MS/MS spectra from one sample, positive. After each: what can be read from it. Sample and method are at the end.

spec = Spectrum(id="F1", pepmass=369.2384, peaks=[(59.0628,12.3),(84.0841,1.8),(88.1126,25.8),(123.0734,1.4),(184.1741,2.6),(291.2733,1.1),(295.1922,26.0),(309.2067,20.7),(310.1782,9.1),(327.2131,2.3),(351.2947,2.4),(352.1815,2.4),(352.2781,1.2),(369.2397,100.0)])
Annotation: Low-mass fragments fit 88.1126 C5H14N+. Candidate ion formulas, none certain: C19H33N2O5+ (55% of fragment height). RT 161 s.

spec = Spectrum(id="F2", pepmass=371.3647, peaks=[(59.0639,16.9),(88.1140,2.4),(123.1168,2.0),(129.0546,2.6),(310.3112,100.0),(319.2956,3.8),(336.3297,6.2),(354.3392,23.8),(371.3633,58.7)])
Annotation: Precursor loses NH3 to 354.3392. Candidate ion formulas, none certain: C22H47N2O2+ (36% of fragment height). The first would be C22H46N2O2 as [M+H]+. RT 161 s.

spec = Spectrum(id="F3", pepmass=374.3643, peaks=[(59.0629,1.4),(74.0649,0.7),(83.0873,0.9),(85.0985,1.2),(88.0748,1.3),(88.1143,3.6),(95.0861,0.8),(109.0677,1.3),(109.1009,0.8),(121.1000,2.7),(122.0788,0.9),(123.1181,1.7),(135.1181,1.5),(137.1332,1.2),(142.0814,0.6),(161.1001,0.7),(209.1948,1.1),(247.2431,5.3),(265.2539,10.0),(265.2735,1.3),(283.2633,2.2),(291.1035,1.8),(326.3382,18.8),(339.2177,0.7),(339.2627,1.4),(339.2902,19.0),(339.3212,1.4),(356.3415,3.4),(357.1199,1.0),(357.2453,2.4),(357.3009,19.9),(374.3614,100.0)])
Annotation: Low-mass fragments fit 137.1332 C10H17+, 88.0748 C4H10NO+. RT 161 s.

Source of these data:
Sample origin: Homo sapiens
Run details: genotype: ACADM knockdown (shACADM4); strain: GSC 8-11; material: cultured cells
Study: Metabolomics Workbench ST000819 - GNPS - Looking for changes in lipid levels with knock out of ACADM (shACADM) (part II)
Keywords: Metabolomics Workbench, ST000819, MS analysis
